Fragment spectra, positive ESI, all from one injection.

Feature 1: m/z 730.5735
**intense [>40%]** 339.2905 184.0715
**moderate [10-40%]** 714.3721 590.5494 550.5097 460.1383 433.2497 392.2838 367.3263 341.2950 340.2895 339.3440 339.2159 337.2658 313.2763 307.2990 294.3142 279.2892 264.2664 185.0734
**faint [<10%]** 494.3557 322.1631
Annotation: Ion formula probably C41H81NO7P+. (p = 0.80). Retention 11.5 min.
Peaks: m/z 294.3142 C20H40N+ | m/z 307.2990 C21H39O+ | m/z 313.2763 C19H37O3+ | m/z 339.2905 C21H39O3+ | m/z 392.2838 C23H38NO4+

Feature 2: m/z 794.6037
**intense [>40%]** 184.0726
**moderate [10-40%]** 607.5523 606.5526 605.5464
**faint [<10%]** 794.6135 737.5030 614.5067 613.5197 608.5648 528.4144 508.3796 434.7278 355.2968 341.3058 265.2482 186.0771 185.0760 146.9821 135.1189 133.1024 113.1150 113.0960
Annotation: Ion formula probably C46H85NO7P+. The call may need more than this one scan. (p = 0.63). Retention 11.4 min.
Peaks: m/z 184.0726 C5H15NO4P+ | m/z 341.3058 C21H41O3+ | m/z 794.6135 C46H85NO7P+ (precursor)

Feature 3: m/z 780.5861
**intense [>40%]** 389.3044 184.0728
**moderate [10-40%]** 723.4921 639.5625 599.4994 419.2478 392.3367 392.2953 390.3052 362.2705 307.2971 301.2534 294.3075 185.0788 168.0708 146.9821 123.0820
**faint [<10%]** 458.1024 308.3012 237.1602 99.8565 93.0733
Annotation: Ion formula probably C45H83NO7P+. Class: Glycerophospholipids. (p = 0.76). Retention 11.0 min.
Peaks: m/z 123.0820 C8H11O+ | m/z 184.0728 C5H15NO4P+ | m/z 237.1602 C11H26O3P+ | m/z 301.2534 C21H33O+ | m/z 362.2705 C22H36NO3+ | m/z 389.3044 C25H41O3+

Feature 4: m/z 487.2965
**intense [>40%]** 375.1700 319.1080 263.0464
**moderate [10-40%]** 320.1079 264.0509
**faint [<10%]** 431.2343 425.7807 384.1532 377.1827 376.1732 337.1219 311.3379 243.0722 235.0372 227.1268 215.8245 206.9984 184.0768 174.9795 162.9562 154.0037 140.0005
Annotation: Ion formula probably C29H44O4P+. The call may need more than this one scan. (p = 0.62). Retention 7.7 min.
Peaks: m/z 263.0464 C13H12O4P+ | m/z 319.1080 C17H20O4P+ | m/z 375.1700 C21H28O4P+ | m/z 431.2343 C25H36O4P+ (loss of C4H8)
Structure candidates for C29H43O4P [M+H]+, most likely first: 0.24 CC(C)(C)c1cc2c(c(C(C)(C)C)c1)OP(=O)(O)Oc1c(cc(C(C)(C)C)cc1C(C)(C)C)C2 | 0.03 CC(C)(C)c1ccc2c(C(C)(C)C)c1Cc1c(C(C)(C)C)ccc(c1C(C)(C)C)OP(=O)(O)O2 | 0.73 none of these

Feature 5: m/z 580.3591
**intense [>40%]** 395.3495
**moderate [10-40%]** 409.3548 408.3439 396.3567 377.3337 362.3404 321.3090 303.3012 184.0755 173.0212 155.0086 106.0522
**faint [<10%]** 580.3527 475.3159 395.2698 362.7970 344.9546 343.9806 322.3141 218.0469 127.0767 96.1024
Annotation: Composition C28H55NO9P+; not identified further. A better scan would help confirm this. Retention 7.7 min.

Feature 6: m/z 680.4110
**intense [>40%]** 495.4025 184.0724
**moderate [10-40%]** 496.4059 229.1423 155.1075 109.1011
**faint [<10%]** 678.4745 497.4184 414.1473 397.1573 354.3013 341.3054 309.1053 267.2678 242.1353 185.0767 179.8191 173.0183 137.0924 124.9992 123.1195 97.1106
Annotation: Tentatively the lipid PS 27:1;O (C33H62NO11P, [M+H]+). (p = 0.64). Retention 8.1 min.
Peaks: m/z 109.1011 C8H13+ | m/z 124.9992 C2H6O4P+ | m/z 155.1075 C9H15O2+ | m/z 184.0724 C5H15NO4P+ | m/z 229.1423 C12H21O4+ | m/z 267.2678 C18H35O+ | m/z 341.3054 C21H41O3+ | m/z 354.3013 C21H40NO3+ | m/z 495.4025 C30H55O5+ | m/z 497.4184 C30H57O5+

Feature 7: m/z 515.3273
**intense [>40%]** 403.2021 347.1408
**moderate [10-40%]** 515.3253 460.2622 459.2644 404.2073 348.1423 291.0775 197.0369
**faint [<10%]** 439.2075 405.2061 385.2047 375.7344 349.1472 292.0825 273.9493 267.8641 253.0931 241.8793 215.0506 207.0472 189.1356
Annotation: Ion C31H48O4P+, likely [M+H]+ of C31H47O4P; structure open. (p = 0.86). Retention 11.1 min.
Peaks: m/z 197.0369 C9H10O3P+ | m/z 291.0775 C15H16O4P+ | m/z 347.1408 C19H24O4P+ | m/z 403.2021 C23H32O4P+ | m/z 459.2644 C27H40O4P+ (loss of C4H8) | m/z 515.3253 C31H48O4P+ (precursor)
Structure candidates for C31H47O4P [M+H]+, most likely first: 0.06 CC(=O)CP(=O)(Oc1ccc(C(C)(C)C)cc1C(C)(C)C)Oc1ccc(C(C)(C)C)cc1C(C)(C)C (in silico) | 0.06 CC(C)(C)c1cc2c(c(C(C)(C)C)c1)OP(=O)(O)Oc1c(cc(C(C)(C)C)cc1C(C)(C)C)CCC2 | 0.88 none of these

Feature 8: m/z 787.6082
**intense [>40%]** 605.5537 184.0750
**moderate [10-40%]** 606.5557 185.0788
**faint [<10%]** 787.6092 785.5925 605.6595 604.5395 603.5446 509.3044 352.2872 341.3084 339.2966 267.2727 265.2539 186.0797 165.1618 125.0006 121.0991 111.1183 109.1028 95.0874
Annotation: Ion formula probably C44H85NO8P+. What was isolated is the M+1 isotope of that ion. (p = 0.74). Retention 11.8 min.

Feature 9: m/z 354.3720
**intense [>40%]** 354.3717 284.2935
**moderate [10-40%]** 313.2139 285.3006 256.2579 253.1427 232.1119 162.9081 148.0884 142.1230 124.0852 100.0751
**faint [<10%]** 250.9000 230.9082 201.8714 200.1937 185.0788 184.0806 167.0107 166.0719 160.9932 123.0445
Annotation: Ion formula probably C23H48NO+. Retention 11.4 min.

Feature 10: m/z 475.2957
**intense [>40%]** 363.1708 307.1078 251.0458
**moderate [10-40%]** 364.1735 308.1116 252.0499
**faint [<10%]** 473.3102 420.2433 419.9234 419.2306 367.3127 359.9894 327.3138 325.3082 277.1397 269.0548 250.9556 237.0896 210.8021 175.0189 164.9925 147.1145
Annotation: Ion C28H44O4P+, likely [M+H]+ of C28H43O4P; structure open. (p = 0.87). Retention 8.3 min.
Peaks: m/z 251.0458 C12H12O4P+ | m/z 307.1078 C16H20O4P+ | m/z 363.1708 C20H28O4P+
Structure candidates for C28H43O4P [M+H]+, most likely first: 0.30 bis(2,4-ditert-butylphenyl) hydrogen phosphate, CC(C)(C)c1ccc(OP(=O)(O)Oc2ccc(C(C)(C)C)cc2C(C)(C)C)c(C(C)(C)C)c1 | 0.07 bis(2,6-ditert-butylphenyl) hydrogen phosphate, CC(C)(C)c1cccc(C(C)(C)C)c1OP(=O)(O)Oc1c(C(C)(C)C)cccc1C(C)(C)C | 0.04 CC(C)(C)CC(C)(C)c1ccc(OP(=O)(O)Oc2ccc(C(C)(C)CC(C)(C)C)cc2)cc1 | 0.03 bis(3,5-ditert-butylphenyl) hydrogen phosphate, CC(C)(C)c1cc(OP(=O)(O)Oc2cc(C(C)(C)C)cc(C(C)(C)C)c2)cc(C(C)(C)C)c1 | 0.56 none of these

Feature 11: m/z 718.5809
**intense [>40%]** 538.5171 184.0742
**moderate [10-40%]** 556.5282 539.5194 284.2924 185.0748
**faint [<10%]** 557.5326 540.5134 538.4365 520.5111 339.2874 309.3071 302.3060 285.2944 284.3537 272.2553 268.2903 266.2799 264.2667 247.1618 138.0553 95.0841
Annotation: Losses from the precursor: C6H10O5 to 556.5282, C6H12O6 to 538.5171. No confident formula. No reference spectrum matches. Retention 11.3 min.

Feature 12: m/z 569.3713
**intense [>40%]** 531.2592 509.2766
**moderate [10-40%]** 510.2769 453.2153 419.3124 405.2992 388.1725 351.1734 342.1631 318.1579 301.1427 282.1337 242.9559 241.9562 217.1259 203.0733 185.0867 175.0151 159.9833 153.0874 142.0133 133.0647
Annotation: By mass alone: 142.0133 C5H4NO4+. No confident formula. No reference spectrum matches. Retention 7.9 min.

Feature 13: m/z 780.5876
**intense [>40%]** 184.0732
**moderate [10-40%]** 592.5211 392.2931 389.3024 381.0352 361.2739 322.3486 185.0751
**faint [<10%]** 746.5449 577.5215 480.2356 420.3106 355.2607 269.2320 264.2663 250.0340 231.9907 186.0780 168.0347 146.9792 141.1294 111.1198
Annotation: Ion C45H83NO7P+, likely [M+H]+ of C45H82NO7P; structure open. Class: Glycerophospholipids. (p = 0.76). Retention 11.3 min.
Peaks: m/z 184.0732 C5H15NO4P+ | m/z 322.3486 C22H44N+ | m/z 355.2607 C17H40O5P+ | m/z 361.2739 C23H37O3+ | m/z 420.3106 C25H42NO4+ | m/z 577.5215 C37H69O4+ | m/z 746.5449 C44H77NO6P+ (loss of CH6O)

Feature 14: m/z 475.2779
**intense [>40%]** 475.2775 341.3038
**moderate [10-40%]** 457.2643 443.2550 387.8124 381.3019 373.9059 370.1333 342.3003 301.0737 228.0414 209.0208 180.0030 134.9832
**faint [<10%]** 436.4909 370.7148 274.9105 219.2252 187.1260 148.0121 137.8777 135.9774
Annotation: Composition C22H45NaO7P+; not identified further. A better scan would help confirm this. Retention 7.8 min.

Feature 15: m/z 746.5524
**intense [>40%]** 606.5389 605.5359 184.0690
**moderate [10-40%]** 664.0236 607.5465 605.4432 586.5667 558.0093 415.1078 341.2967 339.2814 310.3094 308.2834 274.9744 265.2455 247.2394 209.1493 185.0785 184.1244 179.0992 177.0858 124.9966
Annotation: Losses from the precursor: C2H8NO4P to 605.5359. No confident formula. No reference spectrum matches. Retention 9.8 min.

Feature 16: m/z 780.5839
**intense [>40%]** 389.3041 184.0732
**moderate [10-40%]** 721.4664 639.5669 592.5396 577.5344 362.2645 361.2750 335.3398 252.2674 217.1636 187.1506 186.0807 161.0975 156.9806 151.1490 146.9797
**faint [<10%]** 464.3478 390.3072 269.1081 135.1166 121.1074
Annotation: Ion formula probably C45H83NO7P+. A better scan would help confirm this. (p = 0.74). Retention 11.4 min.
Peaks: m/z 135.1166 C10H15+ | m/z 151.1490 C11H19+ | m/z 161.0975 C11H13O+ | m/z 184.0732 C5H15NO4P+ | m/z 252.2674 C17H34N+ | m/z 361.2750 C23H37O3+ | m/z 389.3041 C25H41O3+ | m/z 464.3478 C24H51NO5P+

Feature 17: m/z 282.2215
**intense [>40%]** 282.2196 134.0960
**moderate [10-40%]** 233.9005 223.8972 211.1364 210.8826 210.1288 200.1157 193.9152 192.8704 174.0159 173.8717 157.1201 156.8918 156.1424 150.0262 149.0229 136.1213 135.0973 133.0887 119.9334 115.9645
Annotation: Candidate ion formulas, none certain: C20H28N+ (score 0.24, explains 27%). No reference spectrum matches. Retention 9.2 min.

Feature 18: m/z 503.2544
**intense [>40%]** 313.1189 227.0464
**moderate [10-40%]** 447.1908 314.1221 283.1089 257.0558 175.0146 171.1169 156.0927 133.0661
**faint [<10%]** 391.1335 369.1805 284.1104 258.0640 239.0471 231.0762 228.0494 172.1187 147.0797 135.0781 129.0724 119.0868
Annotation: Ion formula probably C28H40O6P+. (p = 0.52). Retention 8.7 min.
Peaks: m/z 119.0868 C9H11+ | m/z 133.0661 C9H9O+ | m/z 147.0797 C10H11O+ | m/z 171.1169 C13H15+ | m/z 175.0146 C6H8O4P+ | m/z 227.0464 C10H12O4P+ | m/z 239.0471 C11H12O4P+ | m/z 283.1089 C14H20O4P+ | m/z 313.1189 C15H22O5P+ | m/z 391.1335 C20H24O6P+ | m/z 447.1908 C24H32O6P+ (loss of C4H8)

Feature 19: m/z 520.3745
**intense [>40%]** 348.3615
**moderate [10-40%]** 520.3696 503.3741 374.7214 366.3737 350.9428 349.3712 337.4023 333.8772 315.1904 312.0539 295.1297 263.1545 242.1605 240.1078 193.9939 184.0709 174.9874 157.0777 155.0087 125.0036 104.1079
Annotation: Ion formula probably C27H55NO6P+. Retention 8.1 min.

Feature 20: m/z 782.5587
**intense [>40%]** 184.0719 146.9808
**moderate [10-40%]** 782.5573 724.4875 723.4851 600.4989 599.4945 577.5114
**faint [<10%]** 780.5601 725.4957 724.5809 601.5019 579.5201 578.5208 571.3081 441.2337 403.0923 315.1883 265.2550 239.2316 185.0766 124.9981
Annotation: Ion formula probably C42H82NNaO8P+. A better scan would help confirm this. (p = 0.76). Retention 9.0 min.
Peaks: m/z 600.4989 C36H67NNaO4+ | m/z 724.4875 C38H72NNaO8P+ (loss of C4H10)

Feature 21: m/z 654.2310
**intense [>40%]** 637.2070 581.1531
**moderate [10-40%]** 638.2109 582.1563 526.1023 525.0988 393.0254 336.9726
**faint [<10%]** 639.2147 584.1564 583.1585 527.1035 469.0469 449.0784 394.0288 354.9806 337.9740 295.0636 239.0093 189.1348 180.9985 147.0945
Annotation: Losses from the precursor: NH3 to 637.2070. Candidate ion formulas, none certain: C29H40N3O12S+ (score 0.09, explains 96%). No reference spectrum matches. Retention 9.7 min.

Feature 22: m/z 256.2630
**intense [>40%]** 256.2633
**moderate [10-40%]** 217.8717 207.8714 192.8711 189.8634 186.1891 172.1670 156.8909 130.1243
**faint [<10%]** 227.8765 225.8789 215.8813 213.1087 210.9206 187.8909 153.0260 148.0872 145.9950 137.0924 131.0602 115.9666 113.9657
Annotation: Ion formula probably C16H34NO+. A better scan would help confirm this. Retention 8.0 min.

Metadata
Organism or sample type: Homo sapiens
Instrument: maXis
Preparation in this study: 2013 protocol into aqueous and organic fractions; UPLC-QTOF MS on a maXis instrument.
Method: organic extract, maXis
Material: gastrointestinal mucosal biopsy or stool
Project: Human dataset
Keywords: Human, Gastrointestinal tract
Repository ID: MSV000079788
